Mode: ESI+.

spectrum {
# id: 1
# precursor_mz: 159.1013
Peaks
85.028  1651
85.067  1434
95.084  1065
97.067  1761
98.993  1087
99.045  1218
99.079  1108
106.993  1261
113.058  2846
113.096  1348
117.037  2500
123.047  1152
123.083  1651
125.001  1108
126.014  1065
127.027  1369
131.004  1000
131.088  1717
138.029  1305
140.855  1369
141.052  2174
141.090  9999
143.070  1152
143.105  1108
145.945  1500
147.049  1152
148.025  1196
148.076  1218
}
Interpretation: Composition C8H15O3+; not identified further. Some main peaks are unassigned, so the spectrum may be mixed. RT 73 s.

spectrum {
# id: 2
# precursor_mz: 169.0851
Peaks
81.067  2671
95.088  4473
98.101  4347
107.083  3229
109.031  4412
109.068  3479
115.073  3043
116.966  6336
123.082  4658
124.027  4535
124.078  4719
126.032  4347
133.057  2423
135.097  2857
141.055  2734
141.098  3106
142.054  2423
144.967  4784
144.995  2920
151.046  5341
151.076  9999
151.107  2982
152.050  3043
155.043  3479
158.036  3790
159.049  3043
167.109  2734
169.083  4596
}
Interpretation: Composition C9H13O3+; not identified further. This scan alone may not settle the call. Some main peaks are unassigned, so the spectrum may be mixed. RT 75 s.

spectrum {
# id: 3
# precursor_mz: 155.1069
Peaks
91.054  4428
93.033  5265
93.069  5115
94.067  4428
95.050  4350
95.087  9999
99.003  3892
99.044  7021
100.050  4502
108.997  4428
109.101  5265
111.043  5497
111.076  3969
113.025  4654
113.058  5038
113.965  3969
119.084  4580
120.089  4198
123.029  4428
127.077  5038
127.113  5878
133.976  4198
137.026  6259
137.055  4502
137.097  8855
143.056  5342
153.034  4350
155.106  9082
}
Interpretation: Composition C9H15O2+; not identified further. This scan alone may not settle the call. RT 76 s.

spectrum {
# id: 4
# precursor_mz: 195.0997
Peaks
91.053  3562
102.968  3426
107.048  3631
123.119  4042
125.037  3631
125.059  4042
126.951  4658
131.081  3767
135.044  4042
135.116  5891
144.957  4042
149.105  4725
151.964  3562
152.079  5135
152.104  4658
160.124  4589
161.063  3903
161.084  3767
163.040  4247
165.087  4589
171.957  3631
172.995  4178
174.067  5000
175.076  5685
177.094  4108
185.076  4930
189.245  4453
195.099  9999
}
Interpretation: Best ion formula, uncertain: C9H16NaO3+. This ion alone may not settle the call. Some main peaks are unassigned, so the spectrum may be mixed. RT 76 s.

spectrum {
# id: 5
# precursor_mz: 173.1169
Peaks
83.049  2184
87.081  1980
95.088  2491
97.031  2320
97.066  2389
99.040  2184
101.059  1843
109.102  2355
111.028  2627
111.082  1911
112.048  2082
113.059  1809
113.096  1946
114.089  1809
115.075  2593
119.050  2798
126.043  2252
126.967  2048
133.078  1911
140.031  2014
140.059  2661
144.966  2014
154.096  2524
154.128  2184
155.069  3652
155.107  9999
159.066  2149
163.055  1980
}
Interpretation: Best ion formula, uncertain: C9H17O3+. Some main peaks are unassigned, so the spectrum may be mixed. RT 77 s.

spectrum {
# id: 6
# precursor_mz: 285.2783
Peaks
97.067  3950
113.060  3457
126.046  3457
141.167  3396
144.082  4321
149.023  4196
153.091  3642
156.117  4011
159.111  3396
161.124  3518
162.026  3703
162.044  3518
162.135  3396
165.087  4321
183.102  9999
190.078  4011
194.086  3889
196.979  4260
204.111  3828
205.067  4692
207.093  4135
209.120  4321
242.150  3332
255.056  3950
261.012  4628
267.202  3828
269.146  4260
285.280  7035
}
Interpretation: Best ion formula, uncertain: C18H37O2+. This scan alone may not settle the call. Some main peaks are unassigned, so the spectrum may be mixed. RT 78 s.

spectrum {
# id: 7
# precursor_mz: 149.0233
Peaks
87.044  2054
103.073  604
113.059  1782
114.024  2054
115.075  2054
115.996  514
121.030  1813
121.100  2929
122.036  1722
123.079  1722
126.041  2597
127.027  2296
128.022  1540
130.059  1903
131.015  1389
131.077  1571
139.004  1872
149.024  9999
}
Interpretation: Best ion formula, uncertain: C8H5O3+. Some main peaks are unassigned, so the spectrum may be mixed. RT 78 s.

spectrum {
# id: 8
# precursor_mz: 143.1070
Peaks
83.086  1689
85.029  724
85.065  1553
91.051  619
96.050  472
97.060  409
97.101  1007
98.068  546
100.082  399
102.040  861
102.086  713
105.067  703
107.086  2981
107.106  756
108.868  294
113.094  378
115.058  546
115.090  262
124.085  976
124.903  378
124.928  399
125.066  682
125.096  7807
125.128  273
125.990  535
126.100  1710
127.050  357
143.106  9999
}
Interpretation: Likely formula C8H14O2 ([M+H]+, ion C8H15O2+). Likely class: Lactones. Confidence 0.77. RT 83 s.
Candidates for C8H14O2 [M+H]+, with the chance of each: CCCC1CCCC(=O)O1: 9%; 4,6-dimethyloxepan-2-one, CC1COC(=O)CC(C)C1: 5%; gamma-Octanolactone, CCCCC1CCC(=O)O1: 3%; not listed: 83%
Fragment ions: 143.106 = C8H15O2+ precursor; 125.096 = C8H13O+ (H2O lost); 107.086 = C8H11+ (2 H2O lost); 97.101 = C7H13+ (CH2O2 lost); 85.065 = C5H9O+ (C3H6O lost); 85.029 = C4H5O2+ (C4H10 lost); 83.086 = C6H11+ (C2H4O2 lost)

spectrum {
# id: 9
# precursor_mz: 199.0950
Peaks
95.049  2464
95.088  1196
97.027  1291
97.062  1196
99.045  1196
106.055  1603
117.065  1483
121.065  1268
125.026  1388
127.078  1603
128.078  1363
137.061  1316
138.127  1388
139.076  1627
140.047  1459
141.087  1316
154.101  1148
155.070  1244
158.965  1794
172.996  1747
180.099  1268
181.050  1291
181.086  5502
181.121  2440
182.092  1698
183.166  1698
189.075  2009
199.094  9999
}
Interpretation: Composition C8H16NaO4+; not identified further. This ion alone may not settle the call. RT 84 s.

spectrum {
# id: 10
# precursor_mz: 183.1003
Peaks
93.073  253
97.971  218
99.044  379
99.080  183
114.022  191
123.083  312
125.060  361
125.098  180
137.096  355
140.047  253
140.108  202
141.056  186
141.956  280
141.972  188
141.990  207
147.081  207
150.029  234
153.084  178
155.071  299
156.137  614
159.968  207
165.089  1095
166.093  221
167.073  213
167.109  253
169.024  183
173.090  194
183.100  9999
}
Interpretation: Best ion formula, uncertain: C6H11N6O+. This scan alone may not settle the call. RT 84 s.

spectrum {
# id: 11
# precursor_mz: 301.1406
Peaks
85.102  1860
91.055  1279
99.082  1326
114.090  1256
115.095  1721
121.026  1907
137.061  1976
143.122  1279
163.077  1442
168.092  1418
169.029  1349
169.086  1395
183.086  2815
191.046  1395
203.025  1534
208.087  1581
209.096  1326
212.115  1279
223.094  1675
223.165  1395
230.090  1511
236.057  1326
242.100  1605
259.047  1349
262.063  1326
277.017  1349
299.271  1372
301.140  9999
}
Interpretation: Best ion formula, uncertain: C16H22NaO4+. This scan alone may not settle the call. RT 86 s.

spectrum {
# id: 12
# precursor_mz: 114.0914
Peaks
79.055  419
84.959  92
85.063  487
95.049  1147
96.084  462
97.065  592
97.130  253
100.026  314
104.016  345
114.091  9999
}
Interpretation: Composition C6H12NO+; not identified further. This scan alone may not settle the call. RT 87 s.

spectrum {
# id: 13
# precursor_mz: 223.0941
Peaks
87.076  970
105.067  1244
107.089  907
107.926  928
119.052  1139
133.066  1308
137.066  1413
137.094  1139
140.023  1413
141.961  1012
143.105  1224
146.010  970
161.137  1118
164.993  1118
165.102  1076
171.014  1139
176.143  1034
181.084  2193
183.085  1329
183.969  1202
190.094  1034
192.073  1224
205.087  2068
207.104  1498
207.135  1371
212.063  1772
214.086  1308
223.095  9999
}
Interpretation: Best ion formula, uncertain: C10H16NaO4+. RT 89 s.

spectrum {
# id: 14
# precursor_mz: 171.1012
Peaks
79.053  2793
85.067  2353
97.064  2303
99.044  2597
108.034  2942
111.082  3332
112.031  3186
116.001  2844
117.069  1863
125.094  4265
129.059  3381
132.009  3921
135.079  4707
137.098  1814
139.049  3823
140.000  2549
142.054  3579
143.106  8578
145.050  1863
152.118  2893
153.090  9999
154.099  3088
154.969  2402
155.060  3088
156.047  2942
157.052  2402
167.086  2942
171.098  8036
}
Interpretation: Losses from the precursor: H2O to 153.090, CO to 143.106, CH2O2 to 125.094, 3 H2O to 117.069. RT 89 s.

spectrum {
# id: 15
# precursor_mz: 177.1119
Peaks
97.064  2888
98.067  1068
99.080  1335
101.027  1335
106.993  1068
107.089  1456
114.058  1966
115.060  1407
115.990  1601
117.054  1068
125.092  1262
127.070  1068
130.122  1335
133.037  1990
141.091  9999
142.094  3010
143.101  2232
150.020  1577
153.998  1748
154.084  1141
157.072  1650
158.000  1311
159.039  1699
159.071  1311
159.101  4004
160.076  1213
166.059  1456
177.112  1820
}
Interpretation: Composition C8H17O4+; not identified further. Some main peaks are unassigned, so the spectrum may be mixed. RT 92 s.

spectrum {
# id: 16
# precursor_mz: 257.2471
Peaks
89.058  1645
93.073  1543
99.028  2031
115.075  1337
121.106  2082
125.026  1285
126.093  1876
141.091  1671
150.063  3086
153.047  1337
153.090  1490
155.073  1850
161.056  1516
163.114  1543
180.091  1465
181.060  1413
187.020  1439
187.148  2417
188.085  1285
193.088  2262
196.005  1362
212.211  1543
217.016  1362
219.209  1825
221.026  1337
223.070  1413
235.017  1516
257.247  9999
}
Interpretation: Best ion formula, uncertain: C16H33O2+. This scan alone may not settle the call. Some main peaks are unassigned, so the spectrum may be mixed. RT 97 s.

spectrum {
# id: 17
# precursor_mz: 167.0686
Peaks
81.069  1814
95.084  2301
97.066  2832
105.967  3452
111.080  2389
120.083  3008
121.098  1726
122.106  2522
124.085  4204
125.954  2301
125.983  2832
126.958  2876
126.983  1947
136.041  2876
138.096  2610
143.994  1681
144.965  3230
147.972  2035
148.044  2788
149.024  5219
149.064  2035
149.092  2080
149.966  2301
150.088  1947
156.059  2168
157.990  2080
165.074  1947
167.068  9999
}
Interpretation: Losses from the precursor: C3H2O3 to 81.069. By mass alone: 97.066 C6H9O+. RT 98 s.

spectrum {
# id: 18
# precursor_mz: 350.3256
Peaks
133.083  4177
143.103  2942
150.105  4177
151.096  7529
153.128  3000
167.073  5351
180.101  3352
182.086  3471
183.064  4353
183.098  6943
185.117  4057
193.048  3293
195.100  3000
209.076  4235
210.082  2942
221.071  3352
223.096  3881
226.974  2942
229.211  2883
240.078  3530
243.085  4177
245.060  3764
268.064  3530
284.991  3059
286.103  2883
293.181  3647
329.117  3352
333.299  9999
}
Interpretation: Losses from the precursor: NH3 to 333.299. RT 99 s.

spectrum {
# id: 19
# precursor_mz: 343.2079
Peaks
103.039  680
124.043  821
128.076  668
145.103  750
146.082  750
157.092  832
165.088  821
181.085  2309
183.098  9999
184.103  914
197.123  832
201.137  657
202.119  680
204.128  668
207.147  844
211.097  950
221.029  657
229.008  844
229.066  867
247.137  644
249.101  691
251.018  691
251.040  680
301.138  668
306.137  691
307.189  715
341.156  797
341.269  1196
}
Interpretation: By mass alone: 103.039 C4H7O3+. RT 99 s.

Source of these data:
Listed for the study as a whole: Homo sapiens, environmental samples
Instrument: maXis
Preparation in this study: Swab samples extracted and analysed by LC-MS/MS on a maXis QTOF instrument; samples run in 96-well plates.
Sample metadata: material: house floor surface
Dataset: Amazon skin and environmental samples
Keywords: Amazon, skin, environment
MassIVE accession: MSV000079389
